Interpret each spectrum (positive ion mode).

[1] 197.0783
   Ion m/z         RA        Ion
    80.003        6.3
    81.920        6.2
    95.086       18.6 C7H11+ loss of CH3NaO4
    97.018        6.7
   109.102        7.8
   119.086        8.8
   121.101        6.6
   123.042       47.5 C5H8NaO2+ loss of C3H6O2
   123.081       10.6 C8H11O+ loss of H3NaO3
   137.096       13.4
   139.036       11.7 C5H8NaO3+ loss of C3H6O
   179.107       13.1
   189.045        6.5
   197.079      100.0 precursor
Result: Ion formula probably C8H14NaO4+. Estimated probability 0.63.

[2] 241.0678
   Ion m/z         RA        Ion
    53.947        4.3
    83.086        5.6 C6H11+ loss of C3H3NaO6
    84.960       16.1
   123.081        6.6 C8H11O+ loss of CH3NaO5
   148.929        6.1
   159.065       26.6 C7H11O4+ loss of C2H3NaO2
   177.089        6.1
   181.047       92.7 C7H10NaO4+ loss of C2H4O2
   209.115       10.3
   218.869       10.1
   241.068      100.0 precursor
Result: Likely triacetin, CC(=O)OCC(COC(C)=O)OC(C)=O (C9H14O6, [M+Na]+). Estimated probability 0.87.
Chance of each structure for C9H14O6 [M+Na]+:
- triacetin, CC(=O)OCC(COC(C)=O)OC(C)=O: 0.87
- not listed: 0.13

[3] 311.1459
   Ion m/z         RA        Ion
    84.960        8.7
   110.072        7.7
   123.042       27.7 C5H8NaO2+ loss of C9H16O4
   123.117        8.1 C9H15+ loss of C5H9NaO6
   125.021        8.1 C4H6NaO3+ loss of C10H18O3
   137.058        7.6 C6H10NaO2+ loss of C8H14O4
   179.068        8.6 C8H12NaO3+ loss of C6H12O3
   181.013        7.8
   181.084       16.9 C8H14NaO3+ loss of C6H10O3
   237.110       15.1 C11H18NaO4+ loss of C3H6O2
   253.142       12.8 C12H22NaO4+ loss of C2H2O2
   271.200        8.0
   293.138        8.3 C14H22NaO5+ loss of H2O
   311.147      100.0 precursor
Result: Ion formula probably C14H24NaO6+. Estimated probability 0.64.

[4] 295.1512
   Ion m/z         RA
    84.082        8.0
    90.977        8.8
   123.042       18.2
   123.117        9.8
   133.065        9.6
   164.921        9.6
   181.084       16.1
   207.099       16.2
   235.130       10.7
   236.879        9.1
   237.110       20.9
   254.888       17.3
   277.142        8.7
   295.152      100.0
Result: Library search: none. Formula: undetermined. Neutral losses: H2O to 277.142. Small ions: 123.117 C9H15+, 84.082 C5H10N+. Possible markers: 84.082 (lysine or pipecolate immonium).

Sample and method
Acquired on: Q Exactive
Preparation in this study: Chemical standards in a 96-well plate analysed by LC-MS/MS on a Q Exactive, positive mode.
Sample metadata: material: chemical standard; run type: standard; method: positive mode, Q Exactive
Title: MSMS-Chooser - GNPS00004
